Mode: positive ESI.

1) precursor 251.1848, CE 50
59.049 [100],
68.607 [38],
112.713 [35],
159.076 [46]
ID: Best ion formula, uncertain: C12H27O5+. A better scan would help confirm this. Much of the strong signal is not assigned to this ion. Eluted at 6.0 min.

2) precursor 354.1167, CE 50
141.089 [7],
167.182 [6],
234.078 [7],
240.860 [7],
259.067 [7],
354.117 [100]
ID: Ion formula C12H21KN5O5+; adduct and structure open. Another ion of the same compound would help confirm this. Eluted at 6.1 min.

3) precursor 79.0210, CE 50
50.291 [4],
53.986 [4],
61.011 [10] [C2H5S+],
63.998 [23],
79.021 [100] [C2H7OS+ (precursor)]
ID: [M+H]+ of C2H6OS; a weak lead is Dimethyl sulfoxide, C[S+](C)[O-] or something close to it. Confidence 0.53. Eluted at 6.1 min.
Ranked candidates for C2H6OS [M+H]+: 43% Dimethyl sulfoxide, C[S+](C)[O-]; 7% 2-Mercaptoethanol, OCCS; 5% 1-sulfanylethanol, CC(O)S; 45% none of these

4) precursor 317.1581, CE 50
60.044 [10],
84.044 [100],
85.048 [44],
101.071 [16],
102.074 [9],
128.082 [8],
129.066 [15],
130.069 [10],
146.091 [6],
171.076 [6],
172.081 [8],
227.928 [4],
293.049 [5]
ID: Fragments with one fitting formula: 171.076 C7H11N2O3+, 129.066 C5H9N2O2+, 128.082 C5H10N3O+, 101.071 C4H9N2O+, 84.044 C4H6NO+, 60.044 C2H6NO+. The spectrum may be mixed. Eluted at 6.1 min.

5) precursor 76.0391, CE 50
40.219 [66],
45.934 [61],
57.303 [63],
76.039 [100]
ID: Ion formula C2H6NO2+; adduct and structure open. A better scan would help confirm this. Much of the strong signal is not assigned to this ion. Eluted at 6.1 min.

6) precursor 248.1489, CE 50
58.473 [16],
74.128 [16],
85.028 [100] [C4H5O2+],
91.825 [16],
93.807 [15],
98.631 [15],
117.585 [15],
248.150 [24] [C11H22NO5+ (precursor)]
ID: Ion formula C11H22NO5+; adduct and structure open. A better scan would help confirm this. Confidence 0.97. Eluted at 6.1 min.

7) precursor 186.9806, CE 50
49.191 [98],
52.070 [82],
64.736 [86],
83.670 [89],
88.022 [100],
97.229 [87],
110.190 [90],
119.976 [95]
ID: Reads as inorganic or metal-containing ion. A better scan would help confirm this. Confidence 0.78. Eluted at 6.1 min.

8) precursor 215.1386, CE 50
70.065 [100] [C4H8N+],
112.816 [7],
128.323 [8]
ID: Likely formula C10H18N2O3 ([M+H]+, ion C10H19N2O3+). A better scan would help confirm this. Confidence 0.74. Eluted at 6.1 min.

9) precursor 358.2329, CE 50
58.065 [11] [C3H8N+],
75.614 [11],
103.598 [9],
241.154 [100] [C12H21N2O3+]
ID: Best ion formula, uncertain: C17H32N3O5+. Confidence 0.85. Eluted at 6.1 min.

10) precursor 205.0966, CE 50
47.559 [33],
63.618 [31],
90.722 [28],
118.064 [36] [C8H8N+],
131.697 [38],
146.060 [100] [C9H8NO+],
187.427 [40],
188.071 [58] [C11H10NO2+]
ID: Ion formula C11H13N2O2+; adduct and structure open. Confidence 1.00. Eluted at 6.1 min.
Ranked candidates for C11H12N2O2 [M+H]+: 11% Tryptophan, NC(Cc1c[nH]c2ccccc12)C(=O)O; 4% 2-(1H-indol-3-ylmethylamino)acetic acid, O=C(O)CNCc1c[nH]c2ccccc12; 85% none of these

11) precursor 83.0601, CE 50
42.034 [100] [C2H4N+],
83.060 [25] [C4H7N2+ (precursor)]
ID: Ion formula C4H7N2+; adduct and structure open. A better scan would help confirm this. Confidence 0.98. Eluted at 6.1 min.

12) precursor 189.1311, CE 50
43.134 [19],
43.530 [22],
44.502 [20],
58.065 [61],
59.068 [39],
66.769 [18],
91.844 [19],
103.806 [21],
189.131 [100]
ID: Ion formula C9H18NO3+; adduct and structure open. What was isolated is the M+1 isotope of that ion. Eluted at 6.1 min.

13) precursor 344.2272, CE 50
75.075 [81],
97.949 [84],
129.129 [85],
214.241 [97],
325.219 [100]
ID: Best ion formula, uncertain: C14H34NO8+. A better scan would help confirm this. Much of the strong signal is not assigned to this ion. Eluted at 6.1 min.

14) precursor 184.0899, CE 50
109.044 [32],
111.136 [29],
169.067 [100] [C7H11N3S+•],
184.089 [55] [C8H14N3S+ (precursor)]
ID: Likely formula C8H13N3S ([M+H]+, ion C8H14N3S+). Confidence 0.82. The spectrum may be mixed. Eluted at 6.1 min.

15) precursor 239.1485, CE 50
57.228 [14],
60.003 [13],
89.060 [100] [C4H9O2+],
125.423 [16],
133.086 [20] [C6H13O3+]
ID: Tentatively pentaethylene glycol, OCCOCCOCCOCCOCCO (C10H22O6, [M+H]+). Confidence 0.65. Eluted at 6.1 min.
Ranked candidates for C10H22O6 [M+H]+: 65% pentaethylene glycol, OCCOCCOCCOCCOCCO; 35% none of these

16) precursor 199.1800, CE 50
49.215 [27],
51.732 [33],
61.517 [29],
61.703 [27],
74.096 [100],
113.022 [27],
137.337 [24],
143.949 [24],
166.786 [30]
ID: Likely formula C11H22N2O ([M+H]+, ion C11H23N2O+). Much of the strong signal is not assigned to this ion. Eluted at 6.1 min.

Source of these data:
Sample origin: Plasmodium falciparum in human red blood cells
Acquired on: Thermo Orbitrap Exploris 240
Time: 8 h
Material: red blood cells
Treatment: vehicle (DMSO)
Health: infected
Strain: PfD7-GFP
This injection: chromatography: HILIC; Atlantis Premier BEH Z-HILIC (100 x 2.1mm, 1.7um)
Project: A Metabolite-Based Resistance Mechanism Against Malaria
